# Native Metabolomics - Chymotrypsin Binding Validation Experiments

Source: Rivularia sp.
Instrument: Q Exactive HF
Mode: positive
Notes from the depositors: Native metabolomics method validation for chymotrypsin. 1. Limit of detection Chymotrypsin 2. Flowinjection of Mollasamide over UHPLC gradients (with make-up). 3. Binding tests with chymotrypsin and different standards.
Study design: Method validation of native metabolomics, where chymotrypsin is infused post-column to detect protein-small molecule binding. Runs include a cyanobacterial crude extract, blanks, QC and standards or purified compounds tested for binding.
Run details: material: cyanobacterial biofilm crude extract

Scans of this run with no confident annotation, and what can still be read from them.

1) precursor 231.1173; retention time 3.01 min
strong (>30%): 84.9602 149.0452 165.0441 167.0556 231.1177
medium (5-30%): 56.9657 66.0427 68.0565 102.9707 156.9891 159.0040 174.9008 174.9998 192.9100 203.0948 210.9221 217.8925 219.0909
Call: Likely metal adduct ion. Estimated probability 0.87.

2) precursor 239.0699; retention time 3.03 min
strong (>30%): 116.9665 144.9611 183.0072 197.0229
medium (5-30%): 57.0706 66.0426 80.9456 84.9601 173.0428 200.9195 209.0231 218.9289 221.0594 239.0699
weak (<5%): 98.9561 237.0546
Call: Precursor loses H2O to 221.0594, C3H6 to 197.0229, C4H8 to 183.0072.

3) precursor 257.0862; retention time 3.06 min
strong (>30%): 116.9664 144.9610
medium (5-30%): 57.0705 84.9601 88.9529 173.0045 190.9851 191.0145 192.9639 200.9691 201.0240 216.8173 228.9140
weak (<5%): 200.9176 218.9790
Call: Precursor loses C4H8 to 201.0240. Small ions: 57.0705 C4H9+.

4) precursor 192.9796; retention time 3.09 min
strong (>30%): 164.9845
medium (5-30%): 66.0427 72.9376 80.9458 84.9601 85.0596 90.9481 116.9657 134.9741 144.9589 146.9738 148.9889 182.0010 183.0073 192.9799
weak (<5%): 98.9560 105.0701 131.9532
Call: Likely inorganic or metal-containing ion. Estimated probability 0.80.

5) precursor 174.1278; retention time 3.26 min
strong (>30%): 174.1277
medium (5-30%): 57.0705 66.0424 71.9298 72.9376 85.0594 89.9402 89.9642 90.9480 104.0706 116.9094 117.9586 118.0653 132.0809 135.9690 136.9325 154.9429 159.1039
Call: Ion formula probably C12H16N+.

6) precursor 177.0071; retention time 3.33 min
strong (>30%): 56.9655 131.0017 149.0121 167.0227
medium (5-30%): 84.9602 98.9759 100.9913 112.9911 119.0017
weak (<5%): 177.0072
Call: Likely calcium adduct ion: CaC4H9O5+. Estimated probability 0.97.

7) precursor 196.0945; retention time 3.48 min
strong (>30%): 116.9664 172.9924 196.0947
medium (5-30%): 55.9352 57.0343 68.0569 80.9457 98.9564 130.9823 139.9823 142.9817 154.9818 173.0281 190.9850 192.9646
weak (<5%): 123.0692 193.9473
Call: Ion formula C8H15NNaO3+; adduct and structure open. This ion alone may not settle the call. Much of the strong signal is not assigned to this ion.

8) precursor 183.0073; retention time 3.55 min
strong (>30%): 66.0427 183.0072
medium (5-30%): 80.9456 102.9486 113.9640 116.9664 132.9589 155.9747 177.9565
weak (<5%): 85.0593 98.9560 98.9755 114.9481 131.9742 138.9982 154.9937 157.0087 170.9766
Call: Likely inorganic or metal-containing ion. Estimated probability 0.80.

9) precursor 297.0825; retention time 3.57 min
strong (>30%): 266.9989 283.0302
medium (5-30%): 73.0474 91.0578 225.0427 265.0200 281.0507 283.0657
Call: Likely iron adduct ion: FeC10H25O4S+. Estimated probability 0.68.

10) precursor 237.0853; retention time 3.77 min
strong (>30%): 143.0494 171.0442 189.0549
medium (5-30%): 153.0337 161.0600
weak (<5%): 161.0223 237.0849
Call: Likely calcium adduct ion: CaC11H19NS+. Estimated probability 0.50.

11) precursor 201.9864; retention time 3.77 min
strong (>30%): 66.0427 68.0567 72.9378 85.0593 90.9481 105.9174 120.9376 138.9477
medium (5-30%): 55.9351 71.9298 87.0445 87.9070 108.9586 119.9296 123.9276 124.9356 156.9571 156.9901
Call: Likely inorganic or metal-containing ion. Estimated probability 0.80.

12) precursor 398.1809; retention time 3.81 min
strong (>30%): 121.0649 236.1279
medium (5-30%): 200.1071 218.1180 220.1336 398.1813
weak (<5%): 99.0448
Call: [M+H]+ of C19H27NO8; a weak lead is Dragocin A, COc1ccc(C2OCC3(OC)OC(OC4C(O)CN(C)C24)C(O)C3O)cc1 or something close to it. Estimated probability 0.61.
Ranked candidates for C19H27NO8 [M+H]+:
0.61 Dragocin A, COc1ccc(C2OCC3(OC)OC(OC4C(O)CN(C)C24)C(O)C3O)cc1
0.39 something else
Assigned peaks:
99.0448 = C5H7O2+
121.0649 = C8H9O+
200.1071 = C13H14NO+ (loss of C6H14O7)
218.1180 = C13H16NO2+ (loss of C6H12O6)
220.1336 = C13H18NO2+ (loss of C6H10O6)
236.1279 = C13H18NO3+ (loss of C6H10O5)
398.1813 = C19H28NO8+ (precursor)

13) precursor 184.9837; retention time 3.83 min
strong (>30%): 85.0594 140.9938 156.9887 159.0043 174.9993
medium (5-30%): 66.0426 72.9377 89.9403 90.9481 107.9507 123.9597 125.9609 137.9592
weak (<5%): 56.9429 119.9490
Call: Precursor loses CO to 156.9887, CO2 to 140.9938.

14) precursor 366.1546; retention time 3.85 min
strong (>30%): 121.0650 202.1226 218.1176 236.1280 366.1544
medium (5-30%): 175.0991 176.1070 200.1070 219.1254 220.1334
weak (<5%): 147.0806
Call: Tentative formulas, best first: C18H24NO7+ 0.85. Under C18H24NO7+: peaks explained: 236.1280 C13H18NO3+, 220.1334 C13H18NO2+, 218.1176 C13H16NO2+, 202.1226 C13H16NO+, 200.1070 C13H14NO+, 176.1070 C11H14NO+, 147.0806 C10H11O+, 121.0650 C8H9O+.

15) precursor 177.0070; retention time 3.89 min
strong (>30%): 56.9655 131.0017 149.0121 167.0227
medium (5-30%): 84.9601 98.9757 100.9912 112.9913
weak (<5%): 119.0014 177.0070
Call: Likely calcium adduct ion: CaC4H9O5+. Estimated probability 0.97.

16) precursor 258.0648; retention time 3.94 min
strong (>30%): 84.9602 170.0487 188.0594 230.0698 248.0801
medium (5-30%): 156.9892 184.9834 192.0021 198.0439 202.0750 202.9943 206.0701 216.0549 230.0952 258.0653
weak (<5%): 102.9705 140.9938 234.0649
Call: Precursor loses CO to 230.0698, C2H2O to 216.0549.

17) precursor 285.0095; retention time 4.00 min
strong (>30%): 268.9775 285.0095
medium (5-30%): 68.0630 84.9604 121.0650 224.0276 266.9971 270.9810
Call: Likely inorganic or metal-containing ion. Estimated probability 0.80.

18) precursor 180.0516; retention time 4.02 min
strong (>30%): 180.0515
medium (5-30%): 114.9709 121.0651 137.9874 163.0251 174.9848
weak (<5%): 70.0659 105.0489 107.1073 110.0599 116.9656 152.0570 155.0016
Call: Precursor loses NH3 to 163.0251, CO to 152.0570. Small ions: 110.0599 C6H8NO+.

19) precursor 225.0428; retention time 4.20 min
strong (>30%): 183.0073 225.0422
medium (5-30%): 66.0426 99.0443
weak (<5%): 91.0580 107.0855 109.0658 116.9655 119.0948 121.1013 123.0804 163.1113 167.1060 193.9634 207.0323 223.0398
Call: Small ions: 99.0443 C5H7O2+.

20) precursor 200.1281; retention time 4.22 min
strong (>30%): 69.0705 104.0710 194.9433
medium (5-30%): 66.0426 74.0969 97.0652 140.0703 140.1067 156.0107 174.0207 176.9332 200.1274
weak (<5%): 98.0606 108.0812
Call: Ion C10H18NO3+, likely [M+H]+ of C10H17NO3; structure open. Estimated probability 0.81.
Assigned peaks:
69.0705 = C5H9+ (loss of C5H9NO3)
74.0969 = C4H12N+ (loss of C6H6O3)
97.0652 = C6H9O+ (loss of C4H9NO2)
98.0606 = C5H8NO+ (loss of C5H10O2)
104.0710 = C4H10NO2+ (loss of C6H8O)
108.0812 = C7H10N+ (loss of C3H8O3)
140.0703 = C7H10NO2+ (loss of C3H8O)
140.1067 = C8H14NO+ (loss of C2H4O2)
200.1274 = C10H18NO3+ (precursor)

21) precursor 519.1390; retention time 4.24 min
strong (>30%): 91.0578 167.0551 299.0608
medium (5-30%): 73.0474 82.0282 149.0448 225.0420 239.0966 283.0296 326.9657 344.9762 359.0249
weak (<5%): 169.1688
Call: Likely siloxane background ion. Estimated probability 0.95.

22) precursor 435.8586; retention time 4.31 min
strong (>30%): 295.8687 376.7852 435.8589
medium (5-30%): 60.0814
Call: Likely inorganic or metal-containing ion. Estimated probability 0.80.

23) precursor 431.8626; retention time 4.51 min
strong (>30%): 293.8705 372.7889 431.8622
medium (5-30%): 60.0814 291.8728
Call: Likely inorganic or metal-containing ion. Estimated probability 0.80.

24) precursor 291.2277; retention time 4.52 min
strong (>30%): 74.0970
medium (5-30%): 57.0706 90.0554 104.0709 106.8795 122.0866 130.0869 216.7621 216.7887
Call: Ion formula probably C14H31N2O4+. Estimated probability 0.69.
Assigned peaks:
57.0706 = C4H9+
74.0970 = C4H12N+
90.0554 = C3H8NO2+
104.0709 = C4H10NO2+ (loss of C10H21NO2)
130.0869 = C6H12NO2+ (loss of C8H19NO2)

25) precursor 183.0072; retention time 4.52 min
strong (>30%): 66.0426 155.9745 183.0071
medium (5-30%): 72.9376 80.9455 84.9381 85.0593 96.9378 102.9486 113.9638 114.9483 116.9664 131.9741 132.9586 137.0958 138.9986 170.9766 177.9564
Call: Likely inorganic or metal-containing ion. Estimated probability 0.80.
